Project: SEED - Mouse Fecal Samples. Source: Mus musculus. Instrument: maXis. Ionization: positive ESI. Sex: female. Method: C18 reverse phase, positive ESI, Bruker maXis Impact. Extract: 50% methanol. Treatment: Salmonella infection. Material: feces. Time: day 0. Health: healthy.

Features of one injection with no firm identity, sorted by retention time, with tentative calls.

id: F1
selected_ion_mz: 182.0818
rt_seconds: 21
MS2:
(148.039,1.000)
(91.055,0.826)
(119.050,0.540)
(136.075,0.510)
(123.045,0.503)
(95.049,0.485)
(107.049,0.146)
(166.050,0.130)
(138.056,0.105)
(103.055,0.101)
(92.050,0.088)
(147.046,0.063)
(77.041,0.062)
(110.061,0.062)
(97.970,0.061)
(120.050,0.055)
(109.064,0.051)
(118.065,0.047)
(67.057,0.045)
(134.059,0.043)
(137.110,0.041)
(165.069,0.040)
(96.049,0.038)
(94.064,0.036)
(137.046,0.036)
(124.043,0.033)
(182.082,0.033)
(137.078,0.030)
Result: [M+H]+ of C9H11NO3, probably Tyrosine, NC(Cc1ccc(O)cc1)C(=O)O.
Annotated peaks: m/z 91.055 C7H7+ benzyl/tropylium; m/z 92.050 C6H6N+ loss of C3H6O3; m/z 95.049 C6H7O+ loss of C3H5NO2; m/z 103.055 C8H7+ loss of CH5NO3; m/z 107.049 C7H7O+ hydroxybenzyl; m/z 110.061 C6H8NO+ loss of C3H4O2; m/z 118.065 C8H8N+ loss of CH2O2 + H2O; m/z 119.050 C8H7O+ loss of CH5NO2; m/z 123.045 C7H7O2+ loss of C2H5NO; m/z 136.075 C8H10NO+ tyrosine immonium; m/z 138.056 C7H8NO2+ loss of C2H4O; m/z 147.046 C9H7O2+ loss of H2O + NH3; m/z 148.039 C8H6NO2+ loss of CH6O; m/z 166.050 C8H8NO3+ loss of CH4; m/z 182.082 precursor
Candidates for C9H11NO3 [M+H]+, with the chance of each: Tyrosine, NC(Cc1ccc(O)cc1)C(=O)O 0.73; none of these 0.27

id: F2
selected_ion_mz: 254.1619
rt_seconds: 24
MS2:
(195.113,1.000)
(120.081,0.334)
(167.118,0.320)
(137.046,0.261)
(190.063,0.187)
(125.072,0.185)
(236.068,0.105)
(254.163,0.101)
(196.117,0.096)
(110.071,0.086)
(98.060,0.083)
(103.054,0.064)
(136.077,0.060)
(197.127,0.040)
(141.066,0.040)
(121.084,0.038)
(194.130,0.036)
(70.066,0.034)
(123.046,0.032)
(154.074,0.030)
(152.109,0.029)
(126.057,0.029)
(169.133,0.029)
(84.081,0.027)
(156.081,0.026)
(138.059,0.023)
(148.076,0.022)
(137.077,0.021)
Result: [M+H]+ of C11H19N5O2; a weak lead is Verpacamide A, NC(N)=NCCCC1NC(=O)C2CCCN2C1=O or something close to it. Likely class: Carboxylic acids and derivatives.
Annotated peaks: m/z 98.060 C5H8NO+; m/z 103.054 C8H7+; m/z 110.071 C5H8N3+; m/z 120.081 C8H10N+; m/z 125.072 C6H9N2O+; m/z 136.077 C8H10NO+; m/z 137.046 C5H5N4O+; m/z 167.118 C9H15N2O+ loss of C2H5N3O; m/z 195.113 C10H15N2O2+ loss of CH5N3; m/z 254.163 precursor
Candidates for C11H19N5O2 [M+H]+, with the chance of each: Verpacamide A, NC(N)=NCCCC1NC(=O)C2CCCN2C1=O 0.52; none of these 0.48

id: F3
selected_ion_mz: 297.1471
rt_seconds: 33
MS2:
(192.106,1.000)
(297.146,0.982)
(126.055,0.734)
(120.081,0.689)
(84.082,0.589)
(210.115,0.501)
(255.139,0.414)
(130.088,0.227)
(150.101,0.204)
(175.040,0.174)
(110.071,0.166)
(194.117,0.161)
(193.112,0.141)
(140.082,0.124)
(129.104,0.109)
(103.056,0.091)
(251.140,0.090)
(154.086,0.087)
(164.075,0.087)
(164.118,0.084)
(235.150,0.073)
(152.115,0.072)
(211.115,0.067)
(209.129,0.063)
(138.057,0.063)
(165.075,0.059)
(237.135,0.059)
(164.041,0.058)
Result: Low-mass fragments fit 120.081 C8H10N+, 110.071 C5H8N3+, 84.082 C5H10N+.

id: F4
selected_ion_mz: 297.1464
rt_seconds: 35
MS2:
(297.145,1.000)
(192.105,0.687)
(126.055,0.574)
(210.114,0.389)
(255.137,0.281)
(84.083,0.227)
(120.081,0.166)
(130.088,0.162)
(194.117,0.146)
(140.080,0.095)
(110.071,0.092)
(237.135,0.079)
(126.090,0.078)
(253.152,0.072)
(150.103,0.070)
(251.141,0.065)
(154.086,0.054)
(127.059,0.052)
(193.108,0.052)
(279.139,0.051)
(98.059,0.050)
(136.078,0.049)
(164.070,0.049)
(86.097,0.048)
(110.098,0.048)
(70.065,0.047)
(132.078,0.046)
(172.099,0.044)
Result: Composition C14H21N2O5+; not identified further. A better scan would help confirm this.

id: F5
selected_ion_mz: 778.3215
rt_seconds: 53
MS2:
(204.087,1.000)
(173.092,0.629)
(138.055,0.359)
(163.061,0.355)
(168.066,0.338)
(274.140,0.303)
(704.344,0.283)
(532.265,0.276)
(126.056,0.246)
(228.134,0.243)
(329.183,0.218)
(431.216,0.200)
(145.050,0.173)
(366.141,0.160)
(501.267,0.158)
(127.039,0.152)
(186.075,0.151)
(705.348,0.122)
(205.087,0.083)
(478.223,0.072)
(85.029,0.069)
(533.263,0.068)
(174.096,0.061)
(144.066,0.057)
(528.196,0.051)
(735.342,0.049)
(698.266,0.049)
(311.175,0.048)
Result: Low-mass fragments fit 173.092 C7H13N2O3+, 144.066 C6H10NO3+, 126.056 C6H8NO2+, 85.029 C4H5O2+.

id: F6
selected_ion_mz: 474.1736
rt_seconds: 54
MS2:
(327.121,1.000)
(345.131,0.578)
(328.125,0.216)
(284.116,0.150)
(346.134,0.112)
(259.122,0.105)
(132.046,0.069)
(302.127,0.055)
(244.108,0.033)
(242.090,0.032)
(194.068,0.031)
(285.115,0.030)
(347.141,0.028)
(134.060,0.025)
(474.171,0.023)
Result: [M+H]+ of C20H23N7O7, probably Folinic acid, Nc1nc(=O)c2c([nH]1)NCC(CNc1ccc(C(=O)NC(CCC(=O)O)C(=O)O)cc1)N2C=O.
Annotated peaks: m/z 132.046 C8H6NO+; m/z 259.122 C15H17NO3+•; m/z 302.127 C14H16N5O3+; m/z 345.131 C15H17N6O4+; m/z 474.171 precursor
Candidates for C20H23N7O7 [M+H]+, with the chance of each: Folinic acid, Nc1nc(=O)c2c([nH]1)NCC(CNc1ccc(C(=O)NC(CCC(=O)O)C(=O)O)cc1)N2C=O 0.74; CN1C(=O)c2nc(N)nc(=O)n2CC1CNc1ccc(C(=O)NC(CCC(=O)O)C(=O)O)cc1 0.05; 10-Formyltetrahydrofolate, Nc1nc2c(c(=O)[nH]1)NC(CN(C=O)c1ccc(C(=O)NC(CCC(=O)O)C(=O)O)cc1)CN2 0.03; none of these 0.18

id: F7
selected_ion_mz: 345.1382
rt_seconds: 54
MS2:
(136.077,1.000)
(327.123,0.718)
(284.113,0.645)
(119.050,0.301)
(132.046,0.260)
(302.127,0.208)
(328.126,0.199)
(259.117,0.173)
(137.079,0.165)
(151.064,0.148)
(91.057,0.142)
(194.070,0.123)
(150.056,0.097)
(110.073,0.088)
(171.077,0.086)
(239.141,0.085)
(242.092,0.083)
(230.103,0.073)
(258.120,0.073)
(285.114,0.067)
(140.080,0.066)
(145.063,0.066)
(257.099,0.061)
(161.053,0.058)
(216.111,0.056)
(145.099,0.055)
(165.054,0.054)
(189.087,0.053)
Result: Low-mass fragments fit 171.077 C7H11N2O3+, 136.077 C8H10NO+.

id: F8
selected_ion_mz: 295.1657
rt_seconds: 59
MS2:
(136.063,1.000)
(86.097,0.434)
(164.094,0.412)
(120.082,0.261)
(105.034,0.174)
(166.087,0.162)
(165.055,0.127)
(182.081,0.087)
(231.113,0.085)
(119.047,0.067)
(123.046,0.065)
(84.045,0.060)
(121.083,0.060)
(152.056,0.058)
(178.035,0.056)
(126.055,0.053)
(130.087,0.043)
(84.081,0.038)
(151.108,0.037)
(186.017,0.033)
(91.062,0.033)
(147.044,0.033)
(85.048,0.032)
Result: Composition C15H23N2O4+; not identified further.
Annotated peaks: m/z 84.045 C4H6NO+; m/z 86.097 C5H12N+; m/z 105.034 C7H5O+; m/z 120.082 C8H10N+; m/z 126.055 C6H8NO2+; m/z 130.087 C6H12NO2+; m/z 164.094 C9H12N2O+•; m/z 165.055 C9H9O3+; m/z 166.087 C9H12NO2+

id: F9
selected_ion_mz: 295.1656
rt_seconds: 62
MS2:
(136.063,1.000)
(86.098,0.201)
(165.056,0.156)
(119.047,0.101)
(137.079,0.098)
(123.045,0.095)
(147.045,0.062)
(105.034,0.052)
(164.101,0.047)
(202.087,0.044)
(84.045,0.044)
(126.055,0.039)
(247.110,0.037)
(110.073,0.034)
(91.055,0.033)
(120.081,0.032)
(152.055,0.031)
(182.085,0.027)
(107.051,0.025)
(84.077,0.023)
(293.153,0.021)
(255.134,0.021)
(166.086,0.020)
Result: [M+H]+ of C15H22N2O4; a weak lead is H-Leu-Tyr-OH, CC(C)CC(N)C(=O)NC(Cc1ccc(O)cc1)C(=O)O or something close to it. Likely class: Carboxylic acids and derivatives.
Annotated peaks: m/z 84.045 C4H6NO+; m/z 86.098 C5H12N+; m/z 105.034 C7H5O+; m/z 123.045 C7H7O2+; m/z 136.063 C7H8N2O+•; m/z 147.045 C9H7O2+; m/z 165.056 C9H9O3+; m/z 202.087 C12H12NO2+ loss of C3H11NO2
Candidates for C15H22N2O4 [M+H]+, with the chance of each: H-Leu-Tyr-OH, CC(C)CC(N)C(=O)NC(Cc1ccc(O)cc1)C(=O)O 0.10; Ile-Tyr, CCC(C)C(N)C(=O)NC(Cc1ccc(O)cc1)C(=O)O 0.04; none of these 0.86

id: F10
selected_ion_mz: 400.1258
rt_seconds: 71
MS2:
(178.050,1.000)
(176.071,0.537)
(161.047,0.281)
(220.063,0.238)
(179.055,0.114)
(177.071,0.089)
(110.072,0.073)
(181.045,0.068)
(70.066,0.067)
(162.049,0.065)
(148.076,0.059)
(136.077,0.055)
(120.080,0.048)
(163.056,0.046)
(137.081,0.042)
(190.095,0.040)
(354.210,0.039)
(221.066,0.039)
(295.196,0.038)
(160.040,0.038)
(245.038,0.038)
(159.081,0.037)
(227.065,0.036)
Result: Mass differences fit C6H12O6 to 220.063. Low-mass fragments fit 136.077 C8H10NO+, 70.066 C4H8N+.

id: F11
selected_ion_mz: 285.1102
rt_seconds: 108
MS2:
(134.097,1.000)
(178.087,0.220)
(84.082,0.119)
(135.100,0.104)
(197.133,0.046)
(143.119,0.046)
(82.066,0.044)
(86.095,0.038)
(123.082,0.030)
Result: Low-mass fragments fit 134.097 C9H12N+.

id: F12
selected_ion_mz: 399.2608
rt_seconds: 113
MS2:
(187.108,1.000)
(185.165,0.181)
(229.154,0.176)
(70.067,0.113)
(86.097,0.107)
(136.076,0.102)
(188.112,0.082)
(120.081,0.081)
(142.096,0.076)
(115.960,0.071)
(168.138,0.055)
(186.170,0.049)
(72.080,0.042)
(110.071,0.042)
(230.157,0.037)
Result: Ion C19H35N4O5+, likely [M+H]+ of C19H34N4O5; structure open. A better scan would help confirm this.
Annotated peaks: m/z 72.080 C4H10N+; m/z 86.097 C5H12N+; m/z 110.071 C5H8N3+; m/z 120.081 C8H10N+; m/z 136.076 C8H10NO+; m/z 185.165 C10H21N2O+; m/z 187.108 C8H15N2O3+
Candidates for C19H34N4O5 [M+H]+, with the chance of each: CCC(C)C(NC(=O)C(N)C(C)C)C(=O)N1CCCC1C(=O)NC(C)C(=O)O (in silico) 0.05; CC(C)CC(N)C(=O)NC(C(=O)N1CCCC1C(=O)NC(C)C(=O)O)C(C)C (in silico) 0.04; CCC(C)C(N)C(=O)NC(C(=O)N1CCCC1C(=O)NC(C)C(=O)O)C(C)C (in silico) 0.03; none of these 0.88

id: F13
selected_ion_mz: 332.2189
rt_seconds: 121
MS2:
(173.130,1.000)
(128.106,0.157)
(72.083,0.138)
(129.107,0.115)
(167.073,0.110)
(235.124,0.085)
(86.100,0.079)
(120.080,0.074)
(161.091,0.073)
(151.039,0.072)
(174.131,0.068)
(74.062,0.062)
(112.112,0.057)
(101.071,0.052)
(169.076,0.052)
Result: Ion C15H30N3O5+, likely [M+H]+ of C15H29N3O5; structure open. Likely class: Carboxylic acids and derivatives. A better scan would help confirm this.
Annotated peaks: m/z 101.071 C4H9N2O+; m/z 112.112 C7H14N+; m/z 120.080 C8H10N+; m/z 151.039 C8H7O3+; m/z 167.073 C12H9N+•; m/z 169.076 C11H9N2+; m/z 173.130 C8H17N2O2+

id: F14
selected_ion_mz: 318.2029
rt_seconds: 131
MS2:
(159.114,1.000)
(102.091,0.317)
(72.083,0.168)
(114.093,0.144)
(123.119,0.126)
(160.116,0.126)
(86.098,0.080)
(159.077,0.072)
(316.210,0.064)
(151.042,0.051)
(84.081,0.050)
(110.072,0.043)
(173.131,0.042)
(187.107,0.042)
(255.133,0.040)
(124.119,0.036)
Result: Ion C14H28N3O5+, likely [M+H]+ of C14H27N3O5; structure open. A better scan would help confirm this.
Annotated peaks: m/z 84.081 C5H10N+; m/z 86.098 C5H12N+; m/z 102.091 C5H12NO+; m/z 110.072 C5H8N3+; m/z 159.077 C6H11N2O3+; m/z 159.114 C7H15N2O2+
Candidates for C14H27N3O5 [M+H]+, with the chance of each: Ser-Val-Leu, CC(C)CC(NC(=O)C(NC(=O)C(N)CO)C(C)C)C(=O)O 0.27; Ser-Val-Ile, CCC(C)C(NC(=O)C(NC(=O)C(N)CO)C(C)C)C(=O)O 0.09; Val-Ser-Leu, CC(C)CC(NC(=O)C(CO)NC(=O)C(N)C(C)C)C(=O)O 0.03; none of these 0.61

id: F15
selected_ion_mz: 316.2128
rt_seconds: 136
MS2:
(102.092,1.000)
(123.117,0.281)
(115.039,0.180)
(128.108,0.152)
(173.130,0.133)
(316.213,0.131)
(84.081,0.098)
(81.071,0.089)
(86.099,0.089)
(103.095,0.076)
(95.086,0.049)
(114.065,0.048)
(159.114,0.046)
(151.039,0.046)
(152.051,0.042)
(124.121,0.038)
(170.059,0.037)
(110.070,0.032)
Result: Ion C16H30NO5+, likely [M+H]+ of C16H29NO5; structure open. Likely class: Fatty Acyls.
Annotated peaks: m/z 81.071 C6H9+; m/z 84.081 C5H10N+; m/z 95.086 C7H11+; m/z 102.092 C5H12NO+; m/z 115.039 C5H7O3+; m/z 123.117 C9H15+; m/z 128.108 C7H14NO+; m/z 151.039 C8H7O3+; m/z 316.213 precursor
Candidates for C16H29NO5 [M+H]+, with the chance of each: COC(=O)CCC(=O)OCCN1C(C)(C)CC(O)CC1(C)C 0.11; CC1(C)CC(OC(=O)CCCC(=O)O)CC(C)(C)N1CCO (in silico) 0.03; COC(=O)CCC(=O)OC1CC(C)(C)N(CCO)C(C)(C)C1 (in silico) 0.03; none of these 0.83

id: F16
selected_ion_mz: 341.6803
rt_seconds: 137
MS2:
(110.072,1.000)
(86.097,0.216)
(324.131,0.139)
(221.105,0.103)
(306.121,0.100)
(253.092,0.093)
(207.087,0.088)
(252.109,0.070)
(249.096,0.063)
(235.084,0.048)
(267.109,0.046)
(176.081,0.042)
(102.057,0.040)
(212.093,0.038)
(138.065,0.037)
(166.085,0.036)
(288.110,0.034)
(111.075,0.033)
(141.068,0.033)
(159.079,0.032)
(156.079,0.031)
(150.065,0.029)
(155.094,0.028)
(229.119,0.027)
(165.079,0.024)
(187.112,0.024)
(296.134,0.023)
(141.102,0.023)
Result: Low-mass fragments fit 110.072 C5H8N3+, 86.097 C5H12N+.

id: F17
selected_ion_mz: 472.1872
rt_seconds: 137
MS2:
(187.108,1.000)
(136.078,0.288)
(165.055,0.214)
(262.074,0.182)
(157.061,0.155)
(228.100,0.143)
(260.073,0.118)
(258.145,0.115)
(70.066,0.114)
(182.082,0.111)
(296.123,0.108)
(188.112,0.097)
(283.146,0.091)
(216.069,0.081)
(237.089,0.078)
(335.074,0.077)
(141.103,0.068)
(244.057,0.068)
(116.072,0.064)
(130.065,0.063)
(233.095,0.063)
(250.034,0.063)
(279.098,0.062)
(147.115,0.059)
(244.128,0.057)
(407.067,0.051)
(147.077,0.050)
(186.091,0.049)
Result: Low-mass fragments fit 157.061 C6H9N2O3+, 141.103 C7H13N2O+, 130.065 C9H8N+, 70.066 C4H8N+.

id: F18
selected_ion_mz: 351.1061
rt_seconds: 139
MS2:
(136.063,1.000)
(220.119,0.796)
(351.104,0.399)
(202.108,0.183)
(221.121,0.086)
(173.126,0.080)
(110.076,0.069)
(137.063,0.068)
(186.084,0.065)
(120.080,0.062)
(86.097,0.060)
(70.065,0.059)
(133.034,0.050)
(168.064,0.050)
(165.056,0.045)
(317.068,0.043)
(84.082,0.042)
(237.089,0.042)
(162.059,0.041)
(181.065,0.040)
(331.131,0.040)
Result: Low-mass fragments fit 86.097 C5H12N+, 70.065 C4H8N+.

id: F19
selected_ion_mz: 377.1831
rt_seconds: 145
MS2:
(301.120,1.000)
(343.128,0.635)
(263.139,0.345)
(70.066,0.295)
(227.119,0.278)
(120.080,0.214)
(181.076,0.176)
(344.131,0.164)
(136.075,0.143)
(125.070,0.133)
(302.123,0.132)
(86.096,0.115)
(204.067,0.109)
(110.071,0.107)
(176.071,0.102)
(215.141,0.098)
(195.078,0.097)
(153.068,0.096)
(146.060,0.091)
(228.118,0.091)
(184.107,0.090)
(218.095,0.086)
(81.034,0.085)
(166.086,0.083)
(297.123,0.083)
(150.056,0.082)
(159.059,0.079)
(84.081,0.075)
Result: [M+H]+ of C18H24N4O5; a weak lead is Asn-Pro-Phe, NC(=O)CC(N)C(=O)N1CCCC1C(=O)NC(Cc1ccccc1)C(=O)O or something close to it.
Annotated peaks: m/z 70.066 C4H8N+; m/z 81.034 C5H5O+; m/z 84.081 C5H10N+; m/z 86.096 C5H12N+; m/z 110.071 C5H8N3+; m/z 136.075 C6H8N4+•; m/z 146.060 C9H8NO+; m/z 150.056 C8H8NO2+; m/z 176.071 C10H10NO2+; m/z 181.076 C12H9N2+; m/z 195.078 C9H11N2O3+; m/z 204.067 C11H10NO3+; m/z 215.141 C10H19N2O3+; m/z 227.119 C14H15N2O+; m/z 263.139 C14H19N2O3+; m/z 297.123 C17H17N2O3+ loss of CH8N2O2; m/z 301.120 C16H17N2O4+ loss of C2H8N2O
Candidates for C18H24N4O5 [M+H]+, with the chance of each: Asn-Pro-Phe, NC(=O)CC(N)C(=O)N1CCCC1C(=O)NC(Cc1ccccc1)C(=O)O 0.66; none of these 0.34
